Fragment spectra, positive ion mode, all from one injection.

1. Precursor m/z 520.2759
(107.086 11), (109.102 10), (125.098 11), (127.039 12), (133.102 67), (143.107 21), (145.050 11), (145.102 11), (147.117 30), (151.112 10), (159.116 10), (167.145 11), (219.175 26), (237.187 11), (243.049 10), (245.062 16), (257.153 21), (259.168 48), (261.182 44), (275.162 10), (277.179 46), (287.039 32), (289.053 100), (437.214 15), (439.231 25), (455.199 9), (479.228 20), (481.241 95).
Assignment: Ion formula probably C24H42NO11+. This ion alone may not settle the call. RT 4.5 min.

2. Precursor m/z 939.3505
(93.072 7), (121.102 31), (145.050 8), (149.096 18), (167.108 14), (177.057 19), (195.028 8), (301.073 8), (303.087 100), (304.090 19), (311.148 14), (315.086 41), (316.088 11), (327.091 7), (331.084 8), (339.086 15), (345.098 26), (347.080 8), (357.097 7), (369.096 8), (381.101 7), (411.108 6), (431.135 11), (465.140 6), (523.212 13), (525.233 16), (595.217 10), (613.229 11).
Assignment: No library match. No formula scored well. Small ions: 145.050 C6H9O4+, 121.102 C9H13+. RT 4.5 min.

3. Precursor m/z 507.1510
(81.074 7), (107.087 11), (109.103 8), (119.087 13) (C9H11+), (121.100 8), (123.117 7) (C9H15+), (127.038 15), (127.113 12) (C8H15O+), (133.103 18), (135.117 73) (C10H15+), (136.122 9), (143.106 10), (147.119 11), (149.132 10), (151.111 7), (153.127 8) (C10H17O+), (161.135 10), (177.054 7), (203.180 35), (221.191 41), (222.196 8), (289.051 36), (312.065 9), (330.075 12) (C17H14O7+•), (345.097 100) (C18H17O7+), (346.105 24) (C18H18O7+•), (425.222 7), (467.225 8).
Assignment: Ion formula probably C24H27O12+. Estimated probability 0.89. RT 4.6 min.

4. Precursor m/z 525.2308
(169.048 7) (C6H10NaO4+), (227.053 5) (C8H12NaO6+), (243.048 8) (C8H12NaO7+), (245.067 10) (C10H13O7+), (261.184 7) (C15H26NaO2+), (271.043 10) (C9H12NaO8+), (277.179 12) (C15H26NaO3+), (279.191 8), (287.039 24) (C9H12NaO9+), (289.054 46) (C9H14NaO9+), (290.058 6), (423.233 5), (437.179 9) (C20H30NaO9+ (loss of C4H8O2)), (439.230 16) (C21H36NaO8+ (loss of C3H2O3)), (440.242 5) (C23H36O8+•), (441.246 16) (C21H38NaO8+ (loss of C3O3)), (463.231 9) (C23H36NaO8+ (loss of CH2O3)), (464.235 6), (465.246 5), (481.242 49) (C23H38NaO9+ (loss of CO2)), (482.245 15), (483.259 50), (484.262 8), (507.220 25) (C24H36NaO10+ (loss of H2O)), (508.222 11), (509.236 6), (523.286 7), (525.231 100) (precursor).
Assignment: Likely formula C24H38O11 ([M+Na]+, ion C24H38NaO11+). Estimated probability 0.92. RT 4.7 min.

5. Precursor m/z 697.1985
(127.040 2), (356.090 2), (374.102 2), (389.124 100) (C20H21O8+), (390.129 21), (391.103 24) (C19H19O9+), (392.107 5).
Assignment: [M+H]+ of C31H36O18; a weak lead is COc1cc(-c2oc3c(OC)c(O)c(OC)c(OC)c3c(=O)c2OC2OC(COC(=O)CC(C)(O)CC(=O)O)C(O)C(O)C2O)ccc1O or something close to it. Estimated probability 0.51. RT 4.7 min.
Candidates for C31H36O18 [M+H]+, with the chance of each: COc1cc(-c2oc3c(OC)c(O)c(OC)c(OC)c3c(=O)c2OC2OC(COC(=O)CC(C)(O)CC(=O)O)C(O)C(O)C2O)ccc1O: 0.17; none of these: 0.83

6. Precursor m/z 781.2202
(97.028 4) (C5H5O2+), (121.105 3), (127.040 10) (C6H7O3+), (145.049 6), (149.094 3), (207.067 4), (316.057 3), (329.107 5), (331.082 100) (C17H15O7+), (332.084 20).
Assignment: Ion formula probably C35H41O20+. Estimated probability 0.82. RT 4.7 min.

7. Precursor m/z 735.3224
(127.039 2) (C6H7O3+), (131.049 1) (C7H5N3+•), (165.091 1) (C8H11N3O+•), (177.055 1) (C10H9O3+), (187.060 1), (207.062 1) (C6H11N2O6+), (282.148 5), (283.153 1), (345.096 1), (347.077 1), (361.097 1), (376.148 5), (383.677 1), (707.329 2) (C36H44N8NaO6+ (loss of CO)), (708.324 1), (715.349 1), (732.278 1), (733.301 1), (735.324 100) (precursor).
Assignment: Likely formula C37H44N8O7 ([M+Na]+, ion C37H44N8NaO7+). This ion alone may not settle the call. Estimated probability 0.87. RT 4.8 min.

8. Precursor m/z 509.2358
(107.086 4) (C8H11+), (161.097 4), (185.044 4), (243.052 5) (C10H11O7+), (245.064 15) (C8H14NaO7+), (261.182 6), (271.046 8) (C11H11O8+), (271.079 5) (C10H16NaO7+), (287.038 16) (C9H12NaO9+), (289.055 75) (C9H14NaO9+), (290.053 8), (405.223 9), (423.238 16) (C21H36NaO7+ (loss of C3H2O3)), (425.191 4), (447.238 29) (C23H36NaO7+ (loss of CH2O3)), (448.238 9), (463.229 5), (465.246 54) (C23H38NaO8+ (loss of CO2)), (466.249 19), (467.251 4), (491.224 100), (492.226 29), (493.229 7), (507.224 8), (509.236 100) (precursor).
Assignment: Likely formula C24H38O10 ([M+Na]+, ion C24H38NaO10+). Estimated probability 0.96. RT 5.1 min.

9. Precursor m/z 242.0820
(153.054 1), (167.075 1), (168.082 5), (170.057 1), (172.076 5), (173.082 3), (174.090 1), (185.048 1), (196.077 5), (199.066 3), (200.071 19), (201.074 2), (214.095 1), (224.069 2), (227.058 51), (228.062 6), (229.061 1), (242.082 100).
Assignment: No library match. Formula candidates: C14H12NO3+ (39% of fragment height). If right, neutral C14H11NO3, [M+H]+. Assuming C14H12NO3+: fragments: 200.071 C12H10NO2+, 196.077 C13H10NO+, 172.076 C11H10NO+, 168.082 C12H10N+. Precursor loses C2H2O to 200.071. RT 5.1 min.

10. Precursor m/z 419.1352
(328.057 3), (331.046 2), (343.084 3), (346.067 7), (347.076 2), (361.096 4), (371.075 13), (373.091 2), (374.066 3), (386.104 3), (389.089 100) (C19H17O9+ (loss of C2H6)), (390.092 18), (391.096 4), (403.104 4) (C20H19O9+ (loss of CH4)), (404.113 14), (405.117 5), (419.135 29) (precursor).
Assignment: [M+H]+ of C21H22O9; a weak lead is 7-Hydroxy-3,3',4',5,6,8-hexamethoxyflavone, COc1ccc(-c2oc3c(OC)c(O)c(OC)c(OC)c3c(=O)c2OC)cc1OC or something close to it. Likely class: Flavonoids. Estimated probability 0.53. RT 5.3 min.
Candidates for C21H22O9 [M+H]+, with the chance of each: COc1ccc(-c2oc3c(OC)c(OC)c(OC)c(O)c3c(=O)c2OC)cc1OC: 0.30; Natsudaidain, COc1ccc(-c2oc3c(OC)c(OC)c(OC)c(OC)c3c(=O)c2O)cc1OC: 0.07; 7-Hydroxy-3,3',4',5,6,8-hexamethoxyflavone, COc1ccc(-c2oc3c(OC)c(O)c(OC)c(OC)c3c(=O)c2OC)cc1OC: 0.05; Gardenin A, COc1cc(-c2cc(=O)c3c(O)c(OC)c(OC)c(OC)c3o2)cc(OC)c1OC: 0.03; none of these: 0.55

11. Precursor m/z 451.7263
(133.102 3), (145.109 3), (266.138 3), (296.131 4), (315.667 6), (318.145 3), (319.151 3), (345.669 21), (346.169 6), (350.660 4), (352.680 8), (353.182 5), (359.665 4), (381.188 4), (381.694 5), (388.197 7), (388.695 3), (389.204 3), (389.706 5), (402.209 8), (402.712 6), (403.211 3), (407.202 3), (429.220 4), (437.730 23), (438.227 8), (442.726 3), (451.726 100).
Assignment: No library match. No formula scored well. Small ions: 145.109 C5H13N4O+, 133.102 C10H13+. RT 5.3 min.

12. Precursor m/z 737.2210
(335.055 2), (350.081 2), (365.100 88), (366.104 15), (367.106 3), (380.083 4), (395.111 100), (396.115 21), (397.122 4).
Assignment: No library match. Formula candidates: C36H37N2O15+ (96% of fragment height). RT 5.5 min.

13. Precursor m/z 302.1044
(226.052 4), (239.056 3), (240.070 3), (241.073 6), (243.055 3), (244.060 13), (258.075 8), (268.062 3), (269.067 31), (270.069 5), (272.056 100) (C14H10NO5+ (loss of C2H6)), (273.058 14), (274.059 4), (286.076 4), (287.082 23), (288.084 4), (302.102 35) (precursor).
Assignment: Ion formula probably C16H16NO5+. This scan alone may not settle the call. Estimated probability 0.69. RT 5.6 min.
Candidates for C16H15NO5 [M+H]+, with the chance of each: Citrusinine I, COc1cc(O)c2c(=O)c3cccc(O)c3n(C)c2c1OC: 0.22; Citpressine I, COc1cc(O)c2c(=O)c3ccc(O)c(OC)c3n(C)c2c1: 0.04; none of these: 0.74

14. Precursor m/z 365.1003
(335.054 100) (C17H12NaO6+ (loss of C2H6)), (336.057 13), (337.056 2), (349.072 6), (350.078 19) (C18H15NaO6+•), (351.081 4), (365.101 36) (precursor).
Assignment: [M+Na]+ of C19H18O6; a weak lead is 6-Demethoxytangeretin, COc1ccc(-c2cc(=O)c3c(OC)cc(OC)c(OC)c3o2)cc1 or something close to it. Estimated probability 0.62. RT 5.8 min.
Candidates for C19H18O6 [M+Na]+, with the chance of each: Scutellarein tetramethyl ether, COc1ccc(-c2cc(=O)c3c(OC)c(OC)c(OC)cc3o2)cc1: 0.30; 6-Demethoxytangeretin, COc1ccc(-c2cc(=O)c3c(OC)cc(OC)c(OC)c3o2)cc1: 0.07; none of these: 0.63

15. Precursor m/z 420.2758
(162.057 4), (177.168 6), (178.051 48) (C9H8NO3+), (179.053 5), (200.106 7), (201.115 4), (204.068 8), (234.077 30) (C12H12NO4+), (252.087 100) (C12H14NO5+), (253.093 17), (254.092 4), (260.164 5), (276.163 11), (278.173 9), (346.068 6), (346.237 9), (347.241 4), (350.197 7) (C19H28NO5+ (loss of C5H10)), (352.211 13), (361.091 14), (362.099 5), (371.082 5), (386.094 5), (389.089 71), (390.092 17), (404.112 13), (420.273 24) (precursor).
Assignment: Ion formula probably C24H38NO5+. Estimated probability 0.54. RT 6.2 min.

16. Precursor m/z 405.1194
(273.075 5), (327.088 4), (332.055 8), (343.088 4), (347.076 63), (348.081 17), (349.084 4), (355.078 5), (356.079 3), (357.063 32) (C18H13O8+ (loss of C2H8O)), (358.066 11), (359.074 3), (372.085 7), (373.091 53) (C19H17O8+ (loss of CH4O)), (374.090 11), (375.073 100) (C18H15O9+ (loss of C2H6)), (376.075 20), (377.074 4), (388.117 6), (389.091 10), (390.092 16), (391.101 4), (403.143 10), (405.120 80) (precursor).
Assignment: Likely formula C20H20O9 ([M+H]+, ion C20H21O9+). This scan alone may not settle the call. Estimated probability 0.91. RT 6.2 min.

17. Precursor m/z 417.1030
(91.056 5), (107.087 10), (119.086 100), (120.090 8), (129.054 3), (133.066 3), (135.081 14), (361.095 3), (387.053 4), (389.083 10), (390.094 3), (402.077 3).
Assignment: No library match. No formula scored well. Small ions: 135.081 C9H11O+, 119.086 C9H11+. RT 6.3 min.

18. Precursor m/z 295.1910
(81.072 22), (93.072 15), (95.087 24) (C7H11+), (97.030 8) (C5H5O2+), (105.071 12) (C8H9+), (107.087 29) (C8H11+), (109.064 9), (109.102 25) (C8H13+), (111.045 100) (C6H7O2+), (112.050 8), (119.088 26), (121.067 18), (121.104 15), (123.118 56) (C9H15+), (131.085 9) (C10H11+), (133.102 40) (C10H13+), (135.077 9), (135.116 36), (137.133 10) (C10H17+), (147.083 9), (147.119 27), (149.098 21), (157.103 9), (161.097 41) (C11H13O+), (167.111 15), (175.149 8) (C13H19+), (189.164 14) (C14H21+), (217.161 10).
Assignment: Ion formula probably C17H27O4+. This ion alone may not settle the call. Estimated probability 0.61. RT 6.4 min.

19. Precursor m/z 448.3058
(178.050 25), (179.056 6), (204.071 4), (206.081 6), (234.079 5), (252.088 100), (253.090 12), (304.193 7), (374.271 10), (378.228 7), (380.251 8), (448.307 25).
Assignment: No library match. Formula candidates: C26H42NO5+ (60% of fragment height). RT 6.9 min.

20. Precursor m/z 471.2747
(131.086 18) (C10H11+), (133.103 17), (143.086 17) (C11H11+), (145.102 19) (C11H13+), (147.082 16) (C10H11O+), (147.118 39), (157.101 23) (C12H13+), (159.081 17) (C11H11O+), (161.097 29) (C11H13O+), (171.117 100) (C13H15+), (173.096 18) (C12H13O+), (185.133 24) (C14H17+), (189.128 75) (C13H17O+), (197.133 31) (C15H17+), (241.195 20) (C18H25+), (265.160 73) (C19H21O+), (265.194 24), (266.164 22), (283.205 18), (293.190 19) (C21H25O+), (307.205 73), (308.212 20), (309.187 42) (C21H25O2+), (309.222 28) (C22H29O+), (323.240 16), (333.221 37) (C24H29O+), (351.232 84) (C24H31O2+), (411.254 23) (C26H35O4+ (loss of C2H4O2)).
Assignment: Likely formula C28H38O6 ([M+H]+, ion C28H39O6+). Estimated probability 0.89. RT 7.2 min.

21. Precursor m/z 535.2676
(415.225 11) (C26H32NaO3+), (416.228 3), (449.201 3), (475.246 54) (C28H36NaO5+ (loss of C2H4O2)), (476.246 14), (477.249 4), (535.269 100) (precursor).
Assignment: Ion formula probably C30H40NaO7+. Estimated probability 0.84. RT 7.2 min.

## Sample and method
Source given for the study: food metagenome
Instrument: maXis
Method: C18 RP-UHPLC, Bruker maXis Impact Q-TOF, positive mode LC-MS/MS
Extract: ethanol
Material: food and beverage
Title: Global Foodomics dataset 3500
